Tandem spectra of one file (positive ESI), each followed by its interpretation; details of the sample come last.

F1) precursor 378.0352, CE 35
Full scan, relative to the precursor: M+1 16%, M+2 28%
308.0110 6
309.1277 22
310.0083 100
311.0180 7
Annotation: Likely inorganic or metal-containing ion. A better scan would help confirm this. Retention 7.0 min.

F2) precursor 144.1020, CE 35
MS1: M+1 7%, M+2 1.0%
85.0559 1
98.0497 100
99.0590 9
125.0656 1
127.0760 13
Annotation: Tentative composition C7H14NO2+. Much of the strong signal is not assigned to this ion. Retention 7.2 min.

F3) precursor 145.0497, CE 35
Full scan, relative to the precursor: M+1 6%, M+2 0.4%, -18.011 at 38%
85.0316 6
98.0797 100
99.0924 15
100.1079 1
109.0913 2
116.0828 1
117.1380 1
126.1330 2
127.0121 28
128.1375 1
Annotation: Tentative composition C6H9O4+. Much of the strong signal is not assigned to this ion. Retention 7.2 min.

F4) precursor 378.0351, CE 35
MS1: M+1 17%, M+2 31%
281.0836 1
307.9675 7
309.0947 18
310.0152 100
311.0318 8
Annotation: Likely inorganic or metal-containing ion. A better scan would help confirm this. Retention 7.0 min.

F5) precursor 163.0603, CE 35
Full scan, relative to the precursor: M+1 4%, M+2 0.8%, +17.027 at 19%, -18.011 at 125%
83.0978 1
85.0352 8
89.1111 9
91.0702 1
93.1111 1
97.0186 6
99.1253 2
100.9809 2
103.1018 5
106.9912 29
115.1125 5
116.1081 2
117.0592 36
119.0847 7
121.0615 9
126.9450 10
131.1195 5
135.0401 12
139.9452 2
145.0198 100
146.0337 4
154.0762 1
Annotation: Tentative composition C6H11O5+. Another ion of the same compound would help confirm this. Much of the strong signal is not assigned to this ion. Retention 7.1 min.

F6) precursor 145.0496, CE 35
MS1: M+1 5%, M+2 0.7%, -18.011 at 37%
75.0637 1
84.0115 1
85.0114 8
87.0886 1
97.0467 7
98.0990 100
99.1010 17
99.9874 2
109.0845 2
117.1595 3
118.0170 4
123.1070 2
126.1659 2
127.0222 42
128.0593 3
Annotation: Tentative composition C6H9O4+. A better scan would help confirm this. Much of the strong signal is not assigned to this ion. Retention 7.2 min.

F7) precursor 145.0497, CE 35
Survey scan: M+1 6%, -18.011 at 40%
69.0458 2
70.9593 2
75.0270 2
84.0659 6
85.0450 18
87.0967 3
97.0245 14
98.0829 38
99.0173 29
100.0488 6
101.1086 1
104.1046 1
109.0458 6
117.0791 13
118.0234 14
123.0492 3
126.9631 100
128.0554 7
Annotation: Tentative composition C6H9O4+. A better scan would help confirm this. Much of the strong signal is not assigned to this ion. Retention 7.1 min.

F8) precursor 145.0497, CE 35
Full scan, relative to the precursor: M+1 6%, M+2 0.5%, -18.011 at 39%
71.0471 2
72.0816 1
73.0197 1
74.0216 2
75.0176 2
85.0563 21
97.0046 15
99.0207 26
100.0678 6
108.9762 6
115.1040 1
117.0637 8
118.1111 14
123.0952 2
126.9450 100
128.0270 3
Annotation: Tentative composition C6H9O4+. A better scan would help confirm this. Much of the strong signal is not assigned to this ion. Retention 7.0 min.

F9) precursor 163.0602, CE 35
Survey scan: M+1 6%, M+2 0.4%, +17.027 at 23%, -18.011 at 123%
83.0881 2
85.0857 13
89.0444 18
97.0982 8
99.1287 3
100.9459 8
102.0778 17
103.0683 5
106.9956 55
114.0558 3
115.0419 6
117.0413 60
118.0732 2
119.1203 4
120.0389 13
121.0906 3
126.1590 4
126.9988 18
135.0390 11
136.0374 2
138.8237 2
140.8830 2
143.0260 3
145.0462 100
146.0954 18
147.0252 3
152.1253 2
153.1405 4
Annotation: Tentative composition C6H11O5+. Another ion of the same compound would help confirm this. Much of the strong signal is not assigned to this ion. Retention 7.1 min.

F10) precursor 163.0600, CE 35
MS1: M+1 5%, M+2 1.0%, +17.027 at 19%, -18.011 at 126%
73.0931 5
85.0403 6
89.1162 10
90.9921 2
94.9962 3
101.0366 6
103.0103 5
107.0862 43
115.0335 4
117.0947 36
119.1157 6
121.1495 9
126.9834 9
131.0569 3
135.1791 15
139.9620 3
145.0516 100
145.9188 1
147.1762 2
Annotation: Tentative composition C6H11O5+. Another ion of the same compound would help confirm this. Much of the strong signal is not assigned to this ion. Retention 7.2 min.

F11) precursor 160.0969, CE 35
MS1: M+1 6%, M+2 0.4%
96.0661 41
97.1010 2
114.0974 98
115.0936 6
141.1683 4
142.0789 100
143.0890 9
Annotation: The ion is C7H14NO3+. A better scan would help confirm this. Much of the strong signal is not assigned to this ion. Retention 7.1 min.

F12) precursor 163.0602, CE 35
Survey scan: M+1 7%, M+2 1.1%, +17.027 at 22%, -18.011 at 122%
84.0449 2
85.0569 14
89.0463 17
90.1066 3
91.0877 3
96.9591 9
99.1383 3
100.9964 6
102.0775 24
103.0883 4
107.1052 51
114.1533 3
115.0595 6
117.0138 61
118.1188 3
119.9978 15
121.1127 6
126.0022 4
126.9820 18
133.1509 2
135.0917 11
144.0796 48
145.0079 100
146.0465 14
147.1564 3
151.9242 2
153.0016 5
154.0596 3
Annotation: Tentative composition C6H11O5+. Another ion of the same compound would help confirm this. Much of the strong signal is not assigned to this ion. Retention 7.0 min.

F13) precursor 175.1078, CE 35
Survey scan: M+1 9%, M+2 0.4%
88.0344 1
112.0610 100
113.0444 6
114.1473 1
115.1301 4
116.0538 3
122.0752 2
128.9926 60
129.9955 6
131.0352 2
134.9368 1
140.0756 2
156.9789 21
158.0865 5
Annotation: Tentative composition C7H15N2O3+. A better scan would help confirm this. Much of the strong signal is not assigned to this ion. Retention 7.0 min.

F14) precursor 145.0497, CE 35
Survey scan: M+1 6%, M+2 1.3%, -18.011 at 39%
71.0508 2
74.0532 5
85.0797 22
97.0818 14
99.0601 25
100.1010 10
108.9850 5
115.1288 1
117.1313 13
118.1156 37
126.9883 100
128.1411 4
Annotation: Tentative composition C6H9O4+. A better scan would help confirm this. Much of the strong signal is not assigned to this ion. Retention 7.0 min.

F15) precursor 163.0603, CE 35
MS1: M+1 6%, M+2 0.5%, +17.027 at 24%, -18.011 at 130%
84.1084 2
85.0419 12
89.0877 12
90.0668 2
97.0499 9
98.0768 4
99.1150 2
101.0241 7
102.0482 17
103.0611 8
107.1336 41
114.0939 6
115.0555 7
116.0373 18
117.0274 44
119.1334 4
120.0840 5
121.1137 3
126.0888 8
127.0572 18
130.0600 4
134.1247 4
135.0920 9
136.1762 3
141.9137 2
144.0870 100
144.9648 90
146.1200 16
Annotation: Tentative composition C6H11O5+. Another ion of the same compound would help confirm this. Much of the strong signal is not assigned to this ion. Retention 7.1 min.

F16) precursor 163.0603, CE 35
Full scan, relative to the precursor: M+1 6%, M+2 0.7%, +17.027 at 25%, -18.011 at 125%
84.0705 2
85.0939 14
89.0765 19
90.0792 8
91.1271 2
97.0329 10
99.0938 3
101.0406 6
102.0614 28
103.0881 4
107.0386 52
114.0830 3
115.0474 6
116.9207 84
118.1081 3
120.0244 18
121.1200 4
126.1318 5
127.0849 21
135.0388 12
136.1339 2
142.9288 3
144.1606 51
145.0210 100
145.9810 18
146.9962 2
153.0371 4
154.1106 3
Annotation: Tentative composition C6H11O5+. Another ion of the same compound would help confirm this. Much of the strong signal is not assigned to this ion. Retention 7.0 min.

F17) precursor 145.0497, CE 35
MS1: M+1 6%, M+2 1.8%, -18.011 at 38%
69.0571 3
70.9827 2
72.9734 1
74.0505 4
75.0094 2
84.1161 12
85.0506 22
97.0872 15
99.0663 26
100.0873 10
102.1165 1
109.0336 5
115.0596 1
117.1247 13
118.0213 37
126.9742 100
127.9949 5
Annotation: Tentative composition C6H9O4+. A better scan would help confirm this. Much of the strong signal is not assigned to this ion. Retention 7.1 min.

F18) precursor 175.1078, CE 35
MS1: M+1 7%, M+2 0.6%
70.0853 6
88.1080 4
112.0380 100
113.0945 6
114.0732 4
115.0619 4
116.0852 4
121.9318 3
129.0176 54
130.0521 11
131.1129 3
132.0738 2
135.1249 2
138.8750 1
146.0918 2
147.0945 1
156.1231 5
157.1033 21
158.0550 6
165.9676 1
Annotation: Tentative composition C7H15N2O3+. A better scan would help confirm this. Retention 7.1 min.
Annotated peaks: 112.0380 C5H6NO2+ loss of C2H9NO
Possible structures for C7H11NO3 [M+NH4]+ (probability): 0.11 ethyl (3R)-4-cyano-3-hydroxybutanoate, CCOC(=O)CC(O)CC#N; 0.89 not listed

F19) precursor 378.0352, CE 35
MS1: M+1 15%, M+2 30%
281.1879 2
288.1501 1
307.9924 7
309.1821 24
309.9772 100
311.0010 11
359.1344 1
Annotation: Likely inorganic or metal-containing ion. A better scan would help confirm this. Retention 7.1 min.

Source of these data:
Listed for the study as a whole: Jatropha curcas, blank sample
Instrument: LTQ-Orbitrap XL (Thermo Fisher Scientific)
Sample: tissue: fruit; dev stage: stage 3; organism: Jatropha curcas; isolate: KDRI2022_SE15_JC0003
Data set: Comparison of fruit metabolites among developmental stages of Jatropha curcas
